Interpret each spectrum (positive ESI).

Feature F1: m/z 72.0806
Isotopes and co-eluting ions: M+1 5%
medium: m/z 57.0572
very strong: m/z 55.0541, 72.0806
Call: The ion is C4H10N+. Possibly formed in the source. Retention time: 16.0 min. Collision energy 50.
Annotated peaks: 55.0541 C4H7+ loss of NH3 | 72.0806 precursor

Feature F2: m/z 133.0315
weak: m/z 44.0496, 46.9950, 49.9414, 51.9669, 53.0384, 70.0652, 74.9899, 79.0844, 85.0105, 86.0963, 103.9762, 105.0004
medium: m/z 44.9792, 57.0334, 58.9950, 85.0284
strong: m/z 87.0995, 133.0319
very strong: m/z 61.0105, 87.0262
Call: C5H9O2S+; most likely C5H8O2S as [M+H]+. No structure assigned. The spectrum may be mixed. Retention time: 16.0 min. Collision energy 50.
Annotated peaks: 44.9792 CHS+ loss of C4H8O2 | 46.9950 CH3S+ loss of C4H6O2 | 53.0384 C4H5+ loss of CH4O2S | 57.0334 C3H5O+ loss of C2H4OS | 58.9950 C2H3S+ loss of C3H6O2 | 61.0105 C2H5S+ loss of C3H4O2 | 74.9899 C2H3OS+ loss of C3H6O | 85.0105 C4H5S+ loss of CH4O2 | 85.0284 C4H5O2+ loss of CH4S | 87.0262 C4H7S+ loss of CH2O2 | 105.0004 C3H5O2S+ loss of C2H4 | 133.0319 precursor
Chance of each structure for C5H8O2S [M+H]+: 0.19 3-methylsulfanyloxolan-2-one, CSC1CCOC1=O | 0.81 none of these

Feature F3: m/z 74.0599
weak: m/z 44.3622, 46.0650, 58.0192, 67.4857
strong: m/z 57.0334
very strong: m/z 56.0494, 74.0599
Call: C3H8NO+; most likely C3H7NO as [M+H]+. No structure assigned. Retention time: 16.0 min. Collision energy 50.
Annotated peaks: 46.0650 C2H8N+ loss of CO | 56.0494 C3H6N+ loss of H2O | 57.0334 C3H5O+ loss of NH3 | 74.0599 precursor
Chance of each structure for C3H7NO [M+H]+: 0.39 Aminoacetone, CC(=O)CN | 0.09 Propanamide, CCC(N)=O | 0.03 2-aminoprop-2-en-1-ol, C=C(N)CO | 0.49 none of these

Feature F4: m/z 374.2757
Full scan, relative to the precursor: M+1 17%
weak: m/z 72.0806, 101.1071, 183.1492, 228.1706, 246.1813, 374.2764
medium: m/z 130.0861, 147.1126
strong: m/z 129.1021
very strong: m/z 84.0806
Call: Tentatively lysylvalyllysine, CC(C)C(NC(=O)C(N)CCCCN)C(=O)NC(CCCCN)C(=O)O or a related isomer (C17H35N5O4, [M+H]+). Retention time: 15.9 min. Collision energy 50.
Annotated peaks: 72.0806 C4H10N+ | 84.0806 C5H10N+ | 101.1071 C5H13N2+ | 129.1021 C6H13N2O+ | 130.0861 C6H12NO2+ | 147.1126 C6H15N2O2+ | 183.1492 C10H19N2O+ loss of C7H17N3O3 | 246.1813 C11H24N3O3+ loss of C6H12N2O | 374.2764 precursor
Chance of each structure for C17H35N5O4 [M+H]+: 0.52 lysylvalyllysine, CC(C)C(NC(=O)C(N)CCCCN)C(=O)NC(CCCCN)C(=O)O | 0.48 none of these

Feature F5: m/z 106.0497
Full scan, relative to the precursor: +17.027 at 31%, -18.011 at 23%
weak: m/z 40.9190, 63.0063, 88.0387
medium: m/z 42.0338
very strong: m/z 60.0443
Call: [M+H]+ of C3H7NO3, probably SERINE, NC(CO)C(=O)O. Retention time: 16.0 min. Collision energy 50.
Annotated peaks: 42.0338 C2H4N+ loss of CH2O2 + H2O | 60.0443 C2H6NO+ loss of CH2O2 | 88.0387 C3H6NO2+ loss of H2O
Chance of each structure for C3H7NO3 [M+H]+: 0.72 SERINE, NC(CO)C(=O)O | 0.28 none of these

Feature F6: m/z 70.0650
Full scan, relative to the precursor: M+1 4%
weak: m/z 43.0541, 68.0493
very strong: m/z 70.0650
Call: The ion is C4H8N+. Retention time: 16.0 min. Collision energy 50.
Annotated peaks: 43.0541 C3H7+ loss of HCN | 70.0650 precursor

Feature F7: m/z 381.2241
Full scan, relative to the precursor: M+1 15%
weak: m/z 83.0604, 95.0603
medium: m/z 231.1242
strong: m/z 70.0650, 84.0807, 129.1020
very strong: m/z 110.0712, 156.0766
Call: Tentatively NCCCCC(NC(=O)C1CCCN1)C(=O)NC(Cc1cnc[nH]1)C(=O)O or a related isomer (C17H28N6O4, [M+H]+). Class: Polypeptides. Retention time: 15.9 min. Collision energy 50.
Annotated peaks: 70.0650 C4H8N+ | 83.0604 C4H7N2+ | 84.0807 C5H10N+ | 110.0712 C5H8N3+ | 129.1020 C6H13N2O+ | 156.0766 C6H10N3O2+ | 231.1242 C12H15N4O+ loss of C5H14N2O3
Chance of each structure for C17H28N6O4 [M+H]+: 0.67 NCCCCC(NC(=O)C1CCCN1)C(=O)NC(Cc1cnc[nH]1)C(=O)O | 0.33 none of these

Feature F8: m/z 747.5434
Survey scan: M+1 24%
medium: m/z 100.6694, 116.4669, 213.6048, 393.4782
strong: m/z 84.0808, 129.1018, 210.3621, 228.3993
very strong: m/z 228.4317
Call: Ion formula probably C34H71N10O8+. This ion alone may not settle the call. Much of the strong signal is not assigned to this ion. Retention time: 16.0 min. Collision energy 50.

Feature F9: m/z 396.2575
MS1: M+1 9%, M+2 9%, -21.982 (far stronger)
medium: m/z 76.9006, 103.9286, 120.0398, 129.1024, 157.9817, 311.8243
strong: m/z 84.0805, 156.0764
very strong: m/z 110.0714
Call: C17H35N5NaO4+; most likely C17H35N5O4 as [M+Na]+. No structure assigned. This scan alone may not settle the call. Retention time: 16.0 min. Collision energy 50.
Annotated peaks: 84.0805 C5H10N+ | 110.0714 C5H8N3+ | 129.1024 C6H13N2O+ | 156.0764 C6H10N3O2+
Chance of each structure for C17H35N5O4 [M+Na]+: 0.22 lysylvalyllysine, CC(C)C(NC(=O)C(N)CCCCN)C(=O)NC(CCCCN)C(=O)O | 0.78 none of these

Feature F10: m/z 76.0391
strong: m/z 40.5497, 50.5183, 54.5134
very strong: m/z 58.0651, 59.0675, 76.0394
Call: Ion formula probably C2H6NO2+. Much of the strong signal is not assigned to this ion. Retention time: 16.0 min. Collision energy 50.

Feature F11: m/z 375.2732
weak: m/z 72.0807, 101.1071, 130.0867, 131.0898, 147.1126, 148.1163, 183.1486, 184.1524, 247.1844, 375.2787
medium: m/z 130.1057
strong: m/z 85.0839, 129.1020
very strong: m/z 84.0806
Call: Low-mass fragments fit 147.1126 C6H15N2O2+, 129.1020 C6H13N2O+, 84.0806 C5H10N+, 72.0807 C4H10N+. Commonly read as 84.0806 (lysine or pipecolate immonium), though other structures fit. Retention time: 15.9 min. Collision energy 50.

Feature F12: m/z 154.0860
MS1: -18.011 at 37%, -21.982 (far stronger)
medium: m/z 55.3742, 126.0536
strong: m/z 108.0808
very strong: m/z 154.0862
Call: C8H12NO2+; most likely C8H11NO2 as [M+H]+. No structure assigned. This scan alone may not settle the call. Retention time: 16.0 min. Collision energy 50.
Annotated peaks: 108.0808 C7H10N+ loss of CH2O2 | 154.0862 precursor

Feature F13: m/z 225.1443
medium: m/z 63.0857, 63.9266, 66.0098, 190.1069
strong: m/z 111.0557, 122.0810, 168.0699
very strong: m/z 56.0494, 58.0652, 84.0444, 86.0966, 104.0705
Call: Candidate ion formulas, none certain: C8H21N2O5+ (score 0.79, explains 75%). If C8H21N2O5+: fragment formulas: 190.1069 C8H16NO4+, 122.0810 C4H12NO3+, 111.0557 C5H7N2O+, 104.0705 C4H10NO2+, 86.0966 C5H12N+, 84.0444 C4H6NO+, 58.0652 C3H8N+, 56.0494 C3H6N+. The spectrum may be mixed. Retention time: 16.0 min. Collision energy 50.

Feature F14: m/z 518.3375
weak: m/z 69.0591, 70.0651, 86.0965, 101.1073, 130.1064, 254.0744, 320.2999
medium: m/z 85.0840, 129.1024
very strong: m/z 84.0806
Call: C23H45N6O7+; most likely C23H44N6O7 as [M+H]+. No structure assigned. The selected precursor is its M+1 isotope peak. Retention time: 16.0 min. Collision energy 50.

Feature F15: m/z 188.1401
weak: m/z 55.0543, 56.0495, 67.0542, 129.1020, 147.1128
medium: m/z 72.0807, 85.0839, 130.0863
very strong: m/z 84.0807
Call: Low-mass fragments fit 147.1128 C6H15N2O2+, 130.0863 C6H12NO2+, 129.1020 C6H13N2O+, 84.0807 C5H10N+, 72.0807 C4H10N+, 56.0495 C3H6N+. Commonly read as 84.0807 (lysine or pipecolate immonium), though other structures fit. The spectrum may be mixed. Retention time: 16.0 min. Collision energy 50.

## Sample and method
Species: Escherichia coli
Mass spectrometer: Thermo Orbitrap Exploris 240
Sample metadata: dose: 4x MIC; time: 4 h; material: culture supernatant; strain: clinical isolate
Project: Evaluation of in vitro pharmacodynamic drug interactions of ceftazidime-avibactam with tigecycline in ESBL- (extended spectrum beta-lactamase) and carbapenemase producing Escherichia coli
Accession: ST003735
